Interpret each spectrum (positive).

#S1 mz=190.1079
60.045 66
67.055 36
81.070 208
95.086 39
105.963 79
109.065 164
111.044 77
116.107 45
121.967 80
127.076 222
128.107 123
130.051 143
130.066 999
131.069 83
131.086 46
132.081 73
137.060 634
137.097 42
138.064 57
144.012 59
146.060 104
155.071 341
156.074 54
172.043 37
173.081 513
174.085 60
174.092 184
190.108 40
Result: C8H16NO4+; most likely C8H12O4 as [M+NH4]+. No structure assigned. A better scan would help confirm this. RT 1.4 min.
Assigned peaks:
190.108 = precursor
173.081 = C8H13O4+ (loss of NH3)
155.071 = C8H11O3+ (loss of H2O + NH3)
137.060 = C8H9O2+ (loss of 2 H2O + NH3)
127.076 = C7H11O2+ (loss of CH5NO2)
111.044 = C6H7O2+ (loss of C2H9NO2)
109.065 = C7H9O+ (loss of CH7NO3)
81.070 = C6H9+

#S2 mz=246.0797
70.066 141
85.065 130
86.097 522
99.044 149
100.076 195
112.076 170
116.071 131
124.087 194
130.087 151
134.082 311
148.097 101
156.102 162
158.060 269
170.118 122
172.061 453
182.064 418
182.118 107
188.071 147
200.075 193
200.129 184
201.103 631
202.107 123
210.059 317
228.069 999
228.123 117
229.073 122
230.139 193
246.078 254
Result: Tentative composition C10H16NO4S+. RT 1.0 min.
Assigned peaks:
246.078 = precursor
228.069 = C10H14NO3S+ (loss of H2O)
210.059 = C10H12NO2S+ (loss of 2 H2O)
200.075 = C9H14NO2S+ (loss of CH2O2)
182.118 = C10H16NO2+ (loss of O2S)
182.064 = C9H12NOS+ (loss of CH2O2 + H2O)
172.061 = C7H10NO4+ (loss of C3H6S)
170.118 = C9H16NO2+ (loss of CO2S)
158.060 = C10H8NO+ (loss of H8O3S)
156.102 = C8H14NO2+ (loss of C2H2O2S)
148.097 = C6H14NO3+ (loss of C4H2OS)
134.082 = C5H12NO3+
130.087 = C6H12NO2+
116.071 = C5H10NO2+
112.076 = C6H10NO+
100.076 = C5H10NO+
99.044 = C5H7O2+
86.097 = C5H12N+
85.065 = C5H9O+
70.066 = C4H8N+

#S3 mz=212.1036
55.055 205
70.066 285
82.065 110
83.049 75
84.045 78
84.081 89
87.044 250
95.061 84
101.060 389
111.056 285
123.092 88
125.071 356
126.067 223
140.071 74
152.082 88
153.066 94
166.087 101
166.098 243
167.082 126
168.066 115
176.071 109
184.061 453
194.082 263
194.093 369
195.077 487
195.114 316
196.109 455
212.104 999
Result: C9H14N3O3+; most likely C9H13N3O3 as [M+H]+. No structure assigned. RT 0.4 min.
Assigned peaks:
212.104 = precursor
195.077 = C9H11N2O3+ (loss of NH3)
194.093 = C9H12N3O2+ (loss of H2O)
168.066 = C8H10NO3+ (loss of CH4N2)
167.082 = C8H11N2O2+ (loss of CH3NO)
166.098 = C8H12N3O+ (loss of CH2O2)
153.066 = C7H9N2O2+ (loss of C2H5NO)
152.082 = C7H10N3O+ (loss of C2H4O2)
140.071 = C7H10NO2+ (loss of C2H4N2O)
126.067 = C5H8N3O+ (loss of C4H6O2)
125.071 = C6H9N2O+ (loss of C3H5NO2)
123.092 = C7H11N2+ (loss of C2H3NO3)
111.056 = C5H7N2O+
101.060 = C5H9O2+
95.061 = C5H7N2+
87.044 = C4H7O2+
84.081 = C5H10N+
84.045 = C4H6NO+
83.049 = C5H7O+
82.065 = C5H8N+
70.066 = C4H8N+
55.055 = C4H7+

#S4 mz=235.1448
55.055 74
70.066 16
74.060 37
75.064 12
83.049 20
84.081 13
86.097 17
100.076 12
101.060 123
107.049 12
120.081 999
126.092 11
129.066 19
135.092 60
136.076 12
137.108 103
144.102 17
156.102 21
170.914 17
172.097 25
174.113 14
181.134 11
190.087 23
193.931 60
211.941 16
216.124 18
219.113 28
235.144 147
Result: Tentative composition C13H19N2O2+. RT 0.6 min.
Assigned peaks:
235.144 = precursor
137.108 = C8H13N2+ (loss of C5H6O2)
135.092 = C8H11N2+
120.081 = C8H10N+
101.060 = C5H9O2+
55.055 = C4H7+

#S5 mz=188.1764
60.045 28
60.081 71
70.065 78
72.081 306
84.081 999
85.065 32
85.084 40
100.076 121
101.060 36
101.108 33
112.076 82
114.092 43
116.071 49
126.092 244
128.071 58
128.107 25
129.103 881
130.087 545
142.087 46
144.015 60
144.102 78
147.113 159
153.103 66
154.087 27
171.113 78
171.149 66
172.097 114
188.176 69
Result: Tentatively N1-Acetylspermidine, CC(=O)NCCCNCCCCN (C9H21N3O, [M+H]+). RT 0.3 min.
Chance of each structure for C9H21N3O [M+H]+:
N1-Acetylspermidine, CC(=O)NCCCNCCCCN (65%)
N8-Acetylspermidine, CC(=O)NCCCCNCCCN (3%)
something else (32%)
Assigned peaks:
188.176 = precursor
171.149 = C9H19N2O+ (loss of NH3)
129.103 = C6H13N2O+ (loss of C3H9N)
114.092 = C6H12NO+ (loss of C3H10N2)
100.076 = C5H10NO+ (loss of C4H12N2)
84.081 = C5H10N+
72.081 = C4H10N+
70.065 = C4H8N+
60.081 = C3H10N+

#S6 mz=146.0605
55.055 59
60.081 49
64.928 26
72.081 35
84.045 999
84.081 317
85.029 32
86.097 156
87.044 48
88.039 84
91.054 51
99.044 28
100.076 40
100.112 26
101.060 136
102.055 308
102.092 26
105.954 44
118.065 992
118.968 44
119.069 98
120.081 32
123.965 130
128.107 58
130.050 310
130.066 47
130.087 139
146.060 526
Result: The ion is C9H8NO+. RT 1.0 min.

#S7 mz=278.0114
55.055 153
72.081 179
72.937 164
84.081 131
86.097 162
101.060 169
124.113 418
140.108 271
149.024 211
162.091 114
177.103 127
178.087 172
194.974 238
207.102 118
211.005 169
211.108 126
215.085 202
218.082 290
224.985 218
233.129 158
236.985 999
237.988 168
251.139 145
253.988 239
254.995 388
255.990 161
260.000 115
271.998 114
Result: Reads as iron adduct ion (FeC11H12NO4+). RT 1.5 min.

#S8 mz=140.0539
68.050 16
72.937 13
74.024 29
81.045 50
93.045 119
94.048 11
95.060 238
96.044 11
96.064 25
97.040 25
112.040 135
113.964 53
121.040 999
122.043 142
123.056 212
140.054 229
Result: [M+H]+ of C6H6N2O2, probably Urocanic acid, O=C(O)C=Cc1cnc[nH]1. Class: Azoles. What was isolated is the M+1 isotope of that ion. RT 0.3 min.

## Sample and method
Source: Homo sapiens
MS platform: Q Exactive
Preparation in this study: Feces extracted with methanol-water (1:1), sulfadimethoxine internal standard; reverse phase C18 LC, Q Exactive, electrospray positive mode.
Treatment: vegan diet
Material form: lyophilized
Extract: methanol-water (1:1)
Material: feces
Method: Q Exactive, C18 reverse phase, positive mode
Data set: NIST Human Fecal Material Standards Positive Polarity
